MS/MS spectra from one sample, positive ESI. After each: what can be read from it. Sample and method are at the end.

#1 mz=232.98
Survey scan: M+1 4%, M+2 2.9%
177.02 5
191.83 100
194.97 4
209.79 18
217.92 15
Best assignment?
Reads as inorganic or metal-containing ion. A better scan would help confirm this. Confidence 0.78. RT 148 s. Collision energy 35.

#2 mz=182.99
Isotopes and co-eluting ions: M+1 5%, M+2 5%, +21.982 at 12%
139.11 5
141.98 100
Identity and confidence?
Reads as inorganic or metal-containing ion. Confidence 0.65. RT 146 s. Collision energy 35.

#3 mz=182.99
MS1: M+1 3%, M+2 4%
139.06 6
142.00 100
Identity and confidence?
Reads as inorganic or metal-containing ion. A better scan would help confirm this. Confidence 0.78. RT 159 s. Collision energy 35.

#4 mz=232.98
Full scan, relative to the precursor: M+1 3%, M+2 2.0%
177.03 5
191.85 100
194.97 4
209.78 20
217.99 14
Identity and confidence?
Reads as inorganic or metal-containing ion. Confidence 0.80. RT 156 s. Collision energy 35.

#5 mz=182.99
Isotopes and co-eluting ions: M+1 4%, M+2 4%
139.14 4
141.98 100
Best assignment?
Reads as inorganic or metal-containing ion. Confidence 0.65. RT 153 s. Collision energy 35.

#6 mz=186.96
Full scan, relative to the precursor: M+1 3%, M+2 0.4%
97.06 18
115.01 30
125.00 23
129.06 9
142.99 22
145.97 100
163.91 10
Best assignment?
Reads as inorganic or metal-containing ion. A better scan would help confirm this. Confidence 0.78. RT 155 s. Collision energy 35.

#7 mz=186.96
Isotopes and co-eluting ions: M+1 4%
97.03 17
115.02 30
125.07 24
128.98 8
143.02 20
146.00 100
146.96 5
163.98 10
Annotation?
Reads as inorganic or metal-containing ion. A better scan would help confirm this. Confidence 0.78. RT 149 s. Collision energy 35.

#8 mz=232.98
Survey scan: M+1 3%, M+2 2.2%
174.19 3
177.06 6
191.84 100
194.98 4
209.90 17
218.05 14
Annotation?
Reads as inorganic or metal-containing ion. Confidence 0.80. RT 153 s. Collision energy 35.

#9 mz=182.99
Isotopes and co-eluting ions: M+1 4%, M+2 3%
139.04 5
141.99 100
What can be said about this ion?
Reads as inorganic or metal-containing ion. A better scan would help confirm this. Confidence 0.78. RT 156 s. Collision energy 35.

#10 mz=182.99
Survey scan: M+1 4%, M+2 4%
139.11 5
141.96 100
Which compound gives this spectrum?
Reads as inorganic or metal-containing ion. Confidence 0.65. RT 148 s. Collision energy 35.

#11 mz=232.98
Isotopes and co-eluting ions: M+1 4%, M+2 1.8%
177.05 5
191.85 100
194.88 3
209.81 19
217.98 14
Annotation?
Reads as inorganic or metal-containing ion. A better scan would help confirm this. Confidence 0.78. RT 151 s. Collision energy 35.

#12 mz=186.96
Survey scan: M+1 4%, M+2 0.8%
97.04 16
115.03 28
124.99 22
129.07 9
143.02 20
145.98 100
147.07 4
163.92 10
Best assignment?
Reads as inorganic or metal-containing ion. A better scan would help confirm this. Confidence 0.78. RT 157 s. Collision energy 35.

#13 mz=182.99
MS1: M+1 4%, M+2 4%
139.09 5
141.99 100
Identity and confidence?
Reads as inorganic or metal-containing ion. A better scan would help confirm this. Confidence 0.78. RT 150 s. Collision energy 35.

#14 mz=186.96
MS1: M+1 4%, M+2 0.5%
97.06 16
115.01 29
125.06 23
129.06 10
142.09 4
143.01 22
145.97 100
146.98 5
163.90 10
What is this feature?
Reads as inorganic or metal-containing ion. A better scan would help confirm this. Confidence 0.78. RT 152 s. Collision energy 35.

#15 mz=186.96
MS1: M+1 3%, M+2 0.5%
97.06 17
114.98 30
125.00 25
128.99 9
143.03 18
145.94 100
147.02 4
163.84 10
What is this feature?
Reads as inorganic or metal-containing ion. A better scan would help confirm this. Confidence 0.78. RT 147 s. Collision energy 35.

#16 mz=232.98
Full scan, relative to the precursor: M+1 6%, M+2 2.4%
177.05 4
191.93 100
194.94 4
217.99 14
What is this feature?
Reads as inorganic or metal-containing ion. A better scan would help confirm this. Confidence 0.78. RT 158 s. Collision energy 35.

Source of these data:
Listed for the study as a whole: Physcomitrium patens, blank sample
Instrument: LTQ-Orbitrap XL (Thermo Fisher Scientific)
Sample: organism: Physcomitrium patens; treatment: control; tissue: gametophore
Data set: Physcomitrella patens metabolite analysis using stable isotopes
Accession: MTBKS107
